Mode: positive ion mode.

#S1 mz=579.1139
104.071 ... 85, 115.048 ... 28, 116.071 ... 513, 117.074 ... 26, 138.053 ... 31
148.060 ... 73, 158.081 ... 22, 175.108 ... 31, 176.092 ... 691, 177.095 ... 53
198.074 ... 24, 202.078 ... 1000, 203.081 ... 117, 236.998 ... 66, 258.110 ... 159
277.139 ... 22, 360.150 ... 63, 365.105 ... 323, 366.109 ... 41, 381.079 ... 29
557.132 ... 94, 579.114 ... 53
Small ions: 148.060 C5H10NO4+, 116.071 C5H10NO2+, 104.071 C4H10NO2+. No formula scored well. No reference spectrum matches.

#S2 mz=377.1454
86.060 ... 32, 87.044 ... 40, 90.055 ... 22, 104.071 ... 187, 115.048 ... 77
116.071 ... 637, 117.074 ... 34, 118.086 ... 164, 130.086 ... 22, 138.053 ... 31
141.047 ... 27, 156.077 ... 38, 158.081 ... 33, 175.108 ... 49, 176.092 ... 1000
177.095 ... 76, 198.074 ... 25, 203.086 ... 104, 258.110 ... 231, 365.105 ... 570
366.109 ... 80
Small ions: 118.086 C5H12NO2+, 116.071 C5H10NO2+, 104.071 C4H10NO2+. No formula scored well. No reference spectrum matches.

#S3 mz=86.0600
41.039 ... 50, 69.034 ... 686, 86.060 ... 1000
The ion is C4H8NO+. May be an in-source fragment.
Peak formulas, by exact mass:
- 41.039 C3H5+ (CH3NO lost)
- 69.034 C4H5O+ (NH3 lost)
- 86.060 precursor

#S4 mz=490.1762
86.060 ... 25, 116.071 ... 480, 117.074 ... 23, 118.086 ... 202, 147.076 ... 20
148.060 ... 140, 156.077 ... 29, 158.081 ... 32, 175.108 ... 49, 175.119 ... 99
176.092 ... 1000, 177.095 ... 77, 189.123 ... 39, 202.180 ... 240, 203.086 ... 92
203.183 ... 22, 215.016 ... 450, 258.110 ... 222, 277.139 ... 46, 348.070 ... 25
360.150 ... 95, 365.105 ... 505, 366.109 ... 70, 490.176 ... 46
Small ions: 148.060 C5H10NO4+, 118.086 C5H12NO2+, 116.071 C5H10NO2+. No formula scored well. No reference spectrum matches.

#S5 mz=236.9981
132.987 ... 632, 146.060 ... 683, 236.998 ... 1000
Reads as inorganic or metal-containing ion. A better scan would help confirm this.

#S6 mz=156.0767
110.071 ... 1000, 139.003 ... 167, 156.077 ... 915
C6H10N3O2+; most likely C6H9N3O2 as [M+H]+. No structure assigned. A better scan would help confirm this.
Peak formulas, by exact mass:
- 110.071 C5H8N3+ (CH2O2 lost)
- 156.077 precursor
Chance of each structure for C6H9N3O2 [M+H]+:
- histidine, NC(Cc1c[nH]cn1)C(=O)O: 0.35
- 3-(1-Pyrazolyl)-alanine, NC(Cn1cccn1)C(=O)O: 0.04
- none of these: 0.61

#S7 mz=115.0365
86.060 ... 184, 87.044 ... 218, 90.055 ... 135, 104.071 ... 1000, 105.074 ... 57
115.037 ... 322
No formula scored well. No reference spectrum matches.

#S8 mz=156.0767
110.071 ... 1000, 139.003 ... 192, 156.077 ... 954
C6H10N3O2+; most likely C6H9N3O2 as [M+H]+. No structure assigned. A better scan would help confirm this.
Peak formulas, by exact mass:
- 110.071 C5H8N3+ (CH2O2 lost)
- 156.077 precursor
Chance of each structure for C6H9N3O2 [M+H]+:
- histidine, NC(Cc1c[nH]cn1)C(=O)O: 0.35
- 3-(1-Pyrazolyl)-alanine, NC(Cn1cccn1)C(=O)O: 0.04
- none of these: 0.61

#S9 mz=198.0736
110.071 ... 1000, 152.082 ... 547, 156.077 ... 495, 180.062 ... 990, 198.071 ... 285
C7H13NNaO4+; most likely C7H13NO4 as [M+Na]+. No structure assigned.

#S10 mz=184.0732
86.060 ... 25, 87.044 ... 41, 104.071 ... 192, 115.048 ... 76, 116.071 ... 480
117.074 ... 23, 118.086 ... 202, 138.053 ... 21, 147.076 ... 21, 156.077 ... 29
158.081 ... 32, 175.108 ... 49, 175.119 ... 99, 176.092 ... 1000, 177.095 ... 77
The ion is C5H15NO4P+. A better scan would help confirm this. Much of the strong signal is not assigned to this ion.

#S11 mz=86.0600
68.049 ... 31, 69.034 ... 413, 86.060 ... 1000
The ion is C4H8NO+. May be an in-source fragment.
Peak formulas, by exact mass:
- 68.049 C4H6N+ (H2O lost)
- 69.034 C4H5O+ (NH3 lost)
- 86.060 precursor

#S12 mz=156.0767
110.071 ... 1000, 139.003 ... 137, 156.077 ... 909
C6H10N3O2+; most likely C6H9N3O2 as [M+H]+. No structure assigned. A better scan would help confirm this.
Peak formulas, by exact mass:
- 110.071 C5H8N3+ (CH2O2 lost)
- 156.077 precursor
Chance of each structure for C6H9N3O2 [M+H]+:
- histidine, NC(Cc1c[nH]cn1)C(=O)O: 0.35
- 3-(1-Pyrazolyl)-alanine, NC(Cn1cccn1)C(=O)O: 0.04
- none of these: 0.61

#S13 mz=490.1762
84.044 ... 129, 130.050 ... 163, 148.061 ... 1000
Probably not a sample metabolite as such: magnesium adduct ion, MgC17H30N4O11+.

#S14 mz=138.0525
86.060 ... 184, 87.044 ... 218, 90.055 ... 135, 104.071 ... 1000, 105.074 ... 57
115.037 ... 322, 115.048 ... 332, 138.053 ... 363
Small ions: 90.055 C3H8NO2+, 87.044 C4H7O2+, 86.060 C4H8NO+. No formula scored well. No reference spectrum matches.

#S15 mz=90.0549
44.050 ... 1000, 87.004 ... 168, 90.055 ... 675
C3H8NO2+; most likely C3H7NO2 as [M+H]+. No structure assigned. Likely class: Carboxylic acids and derivatives.
Peak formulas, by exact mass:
- 44.050 C2H6N+ (CH2O2 lost)
- 90.055 precursor
Chance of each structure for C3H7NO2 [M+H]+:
- Alanine, CC(N)C(=O)O: 0.29
- Sarcosine, CNCC(=O)O: 0.12
- none of these: 0.59

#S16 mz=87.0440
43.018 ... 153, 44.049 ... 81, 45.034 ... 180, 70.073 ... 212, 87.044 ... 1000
C4H7O2+; most likely C4H6O2 as [M+H]+. No structure assigned.
Peak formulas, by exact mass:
- 43.018 C2H3O+ (C2H4O lost)
- 45.034 C2H5O+ (C2H2O lost)
- 87.044 precursor
